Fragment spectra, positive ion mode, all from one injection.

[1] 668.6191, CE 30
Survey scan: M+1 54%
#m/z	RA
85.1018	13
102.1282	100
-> Best ion formula, uncertain: C41H82NO5+. tR 20.9 min.

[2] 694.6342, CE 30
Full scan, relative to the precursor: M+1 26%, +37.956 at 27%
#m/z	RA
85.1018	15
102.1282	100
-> Best ion formula, uncertain: C43H84NO5+. tR 20.9 min.

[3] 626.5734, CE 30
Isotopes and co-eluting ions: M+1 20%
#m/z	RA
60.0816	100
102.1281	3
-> Best ion formula, uncertain: C38H76NO5+. tR 20.9 min.

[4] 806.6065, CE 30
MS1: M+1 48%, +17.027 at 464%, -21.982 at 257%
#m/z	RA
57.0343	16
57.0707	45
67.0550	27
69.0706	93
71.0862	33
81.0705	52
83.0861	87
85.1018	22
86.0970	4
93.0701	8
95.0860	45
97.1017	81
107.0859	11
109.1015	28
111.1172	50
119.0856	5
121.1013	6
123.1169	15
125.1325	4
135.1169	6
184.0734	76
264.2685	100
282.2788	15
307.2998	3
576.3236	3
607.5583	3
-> Best ion formula, uncertain: C45H86NNaO7P+. tR 21.0 min.

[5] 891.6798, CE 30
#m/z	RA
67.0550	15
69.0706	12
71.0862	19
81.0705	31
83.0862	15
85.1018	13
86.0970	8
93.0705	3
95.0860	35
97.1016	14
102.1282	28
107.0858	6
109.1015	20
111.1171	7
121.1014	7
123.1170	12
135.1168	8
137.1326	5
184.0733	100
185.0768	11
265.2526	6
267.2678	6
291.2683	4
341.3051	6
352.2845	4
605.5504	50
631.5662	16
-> By mass alone: 109.1015 C8H13+, 102.1282 C6H16N+, 97.1016 C7H13+, 95.0860 C7H11+, 83.0862 C6H11+, 81.0705 C6H9+, 71.0862 C5H11+, 67.0550 C5H7+. No confident formula. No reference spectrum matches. tR 21.1 min.

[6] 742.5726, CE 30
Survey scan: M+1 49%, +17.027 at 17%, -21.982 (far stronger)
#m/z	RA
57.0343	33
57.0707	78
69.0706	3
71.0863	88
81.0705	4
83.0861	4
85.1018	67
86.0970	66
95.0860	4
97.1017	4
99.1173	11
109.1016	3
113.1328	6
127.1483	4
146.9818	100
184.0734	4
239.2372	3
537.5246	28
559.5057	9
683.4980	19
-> Losses from the precursor: C3H9N to 683.4980. Ion C40H82NNaO7P+, likely [M+Na]+ of C40H82NO7P; structure open. tR 21.3 min.

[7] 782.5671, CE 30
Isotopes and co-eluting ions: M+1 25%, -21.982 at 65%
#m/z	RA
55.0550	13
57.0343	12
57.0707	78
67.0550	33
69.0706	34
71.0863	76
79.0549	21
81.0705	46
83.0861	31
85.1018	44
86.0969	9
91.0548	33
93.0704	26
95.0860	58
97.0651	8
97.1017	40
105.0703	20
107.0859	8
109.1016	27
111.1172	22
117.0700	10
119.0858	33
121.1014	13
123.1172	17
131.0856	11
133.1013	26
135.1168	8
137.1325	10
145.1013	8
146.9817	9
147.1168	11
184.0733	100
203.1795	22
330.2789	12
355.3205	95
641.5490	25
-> Losses from the precursor: C2H8NO4P to 641.5490. Best ion formula, uncertain: C44H81NO8P+. This scan alone may not settle the call. tR 21.3 min.

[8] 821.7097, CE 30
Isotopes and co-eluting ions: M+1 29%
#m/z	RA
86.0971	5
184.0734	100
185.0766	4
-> Best ion formula, uncertain: C46H98N2O7P+. tR 21.4 min.

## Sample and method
Source: Homo sapiens
Acquired on: Thermo Q Exactive Orbitrap
Preparation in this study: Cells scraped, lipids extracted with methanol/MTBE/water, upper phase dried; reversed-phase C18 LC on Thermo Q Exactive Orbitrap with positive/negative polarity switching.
Sample metadata: material: pancreatic cancer cells; extract: methanol/MTBE/water lipid extraction (upper MTBE phase); strain: MiaPaCa-2; chromatography: Reversed phase; Cadenza CD-C18 HPLC column (3.0 μm) 2.0 mm i.d. x 150 mm length (Imtakt, CD025)
Study: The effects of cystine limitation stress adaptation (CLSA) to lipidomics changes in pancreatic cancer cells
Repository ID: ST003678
